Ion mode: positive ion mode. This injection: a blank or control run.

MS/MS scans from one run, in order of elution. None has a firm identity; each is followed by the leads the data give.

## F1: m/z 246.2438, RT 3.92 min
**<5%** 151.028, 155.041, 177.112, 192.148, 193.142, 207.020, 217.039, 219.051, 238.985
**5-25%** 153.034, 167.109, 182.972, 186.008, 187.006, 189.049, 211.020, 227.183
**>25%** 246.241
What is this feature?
Tentative composition C14H32NO2+. A better scan would help confirm this.

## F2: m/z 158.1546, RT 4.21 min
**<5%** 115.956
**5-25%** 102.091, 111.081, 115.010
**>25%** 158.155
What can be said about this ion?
Tentative composition C9H20NO+. A better scan would help confirm this.

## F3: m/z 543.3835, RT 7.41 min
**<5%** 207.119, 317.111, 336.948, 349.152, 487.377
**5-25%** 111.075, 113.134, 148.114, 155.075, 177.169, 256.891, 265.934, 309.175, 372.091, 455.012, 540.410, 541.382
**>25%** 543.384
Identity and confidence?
Tentative composition C28H56NaO8+. This ion alone may not settle the call.

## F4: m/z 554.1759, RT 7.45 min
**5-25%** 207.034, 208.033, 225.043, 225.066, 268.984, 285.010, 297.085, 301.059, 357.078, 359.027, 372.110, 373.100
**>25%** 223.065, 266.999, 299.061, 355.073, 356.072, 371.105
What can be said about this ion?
Reads as siloxane background ion. A better scan would help confirm this.

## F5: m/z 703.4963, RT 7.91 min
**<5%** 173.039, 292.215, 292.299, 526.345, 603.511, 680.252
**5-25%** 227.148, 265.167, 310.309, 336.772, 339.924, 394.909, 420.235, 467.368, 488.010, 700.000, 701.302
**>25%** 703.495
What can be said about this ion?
Tentative composition C36H72NaO11+. A better scan would help confirm this.

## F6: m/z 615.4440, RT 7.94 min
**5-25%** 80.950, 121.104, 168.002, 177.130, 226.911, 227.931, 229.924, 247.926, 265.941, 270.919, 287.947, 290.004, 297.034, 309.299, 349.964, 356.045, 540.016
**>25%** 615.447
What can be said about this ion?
Ion formula C32H64NaO9+; adduct and structure open. This ion alone may not settle the call.

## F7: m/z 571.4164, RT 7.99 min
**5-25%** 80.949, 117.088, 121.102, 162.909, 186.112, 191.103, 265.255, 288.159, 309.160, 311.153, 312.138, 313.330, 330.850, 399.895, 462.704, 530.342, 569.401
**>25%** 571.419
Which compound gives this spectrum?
Tentative composition C30H60NaO8+. This ion alone may not settle the call.

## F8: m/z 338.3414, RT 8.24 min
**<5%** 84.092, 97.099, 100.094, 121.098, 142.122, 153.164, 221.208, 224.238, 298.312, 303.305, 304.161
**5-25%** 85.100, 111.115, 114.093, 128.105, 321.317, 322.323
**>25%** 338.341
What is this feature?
Ion formula C22H44NO+; adduct and structure open.

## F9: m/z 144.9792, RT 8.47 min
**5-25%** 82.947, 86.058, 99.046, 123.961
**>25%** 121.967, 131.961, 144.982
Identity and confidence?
Reads as inorganic or metal-containing ion.

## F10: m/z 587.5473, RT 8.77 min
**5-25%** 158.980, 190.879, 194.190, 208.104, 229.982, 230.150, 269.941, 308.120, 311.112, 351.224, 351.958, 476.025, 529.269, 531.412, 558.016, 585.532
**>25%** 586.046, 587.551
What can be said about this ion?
Tentative composition C36H72N2NaO2+. This ion alone may not settle the call.

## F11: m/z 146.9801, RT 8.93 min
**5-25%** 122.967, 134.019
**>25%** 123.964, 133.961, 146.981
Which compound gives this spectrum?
Reads as inorganic or metal-containing ion.

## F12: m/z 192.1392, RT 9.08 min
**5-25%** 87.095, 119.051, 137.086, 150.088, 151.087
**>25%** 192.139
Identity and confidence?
Tentative composition C12H18NO+. A better scan would help confirm this.

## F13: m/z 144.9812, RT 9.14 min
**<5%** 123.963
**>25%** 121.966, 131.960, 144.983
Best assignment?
Reads as inorganic or metal-containing ion.

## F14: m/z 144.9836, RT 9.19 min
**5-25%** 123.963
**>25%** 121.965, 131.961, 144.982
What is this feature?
Tentative composition C5H2N2NaS+. A better scan would help confirm this. Much of the strong signal is not assigned to this ion.

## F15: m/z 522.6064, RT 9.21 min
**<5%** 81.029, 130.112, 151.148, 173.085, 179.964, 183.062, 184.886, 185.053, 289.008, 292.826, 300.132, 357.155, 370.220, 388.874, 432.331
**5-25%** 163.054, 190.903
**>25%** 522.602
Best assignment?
Unassigned.

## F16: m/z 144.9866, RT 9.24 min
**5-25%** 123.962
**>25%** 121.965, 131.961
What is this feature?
Reads as inorganic or metal-containing ion.

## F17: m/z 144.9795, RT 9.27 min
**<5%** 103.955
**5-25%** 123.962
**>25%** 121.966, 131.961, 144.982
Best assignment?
Reads as inorganic or metal-containing ion.

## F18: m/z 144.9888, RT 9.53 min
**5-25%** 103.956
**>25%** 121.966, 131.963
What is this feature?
Reads as inorganic or metal-containing ion.

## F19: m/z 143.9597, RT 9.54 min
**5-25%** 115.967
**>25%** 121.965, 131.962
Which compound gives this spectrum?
Reads as inorganic or metal-containing ion. A better scan would help confirm this.

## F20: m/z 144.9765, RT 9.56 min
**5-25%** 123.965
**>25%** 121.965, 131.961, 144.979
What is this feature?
Reads as inorganic or metal-containing ion. A better scan would help confirm this.

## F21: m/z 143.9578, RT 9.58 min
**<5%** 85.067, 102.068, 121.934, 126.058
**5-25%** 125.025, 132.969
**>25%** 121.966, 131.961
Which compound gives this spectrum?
Reads as inorganic or metal-containing ion. A better scan would help confirm this.

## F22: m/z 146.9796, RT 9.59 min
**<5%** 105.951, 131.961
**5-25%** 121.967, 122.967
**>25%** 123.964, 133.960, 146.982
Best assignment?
Reads as inorganic or metal-containing ion.

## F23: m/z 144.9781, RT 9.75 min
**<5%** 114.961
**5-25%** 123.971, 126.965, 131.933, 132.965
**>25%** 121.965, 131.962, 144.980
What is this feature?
Reads as inorganic or metal-containing ion.

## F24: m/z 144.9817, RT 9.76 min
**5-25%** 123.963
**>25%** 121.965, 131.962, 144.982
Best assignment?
Reads as inorganic or metal-containing ion.

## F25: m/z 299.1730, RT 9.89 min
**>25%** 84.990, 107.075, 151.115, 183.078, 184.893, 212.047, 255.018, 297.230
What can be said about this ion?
Tentative composition C16H24N2NaO2+. A better scan would help confirm this.
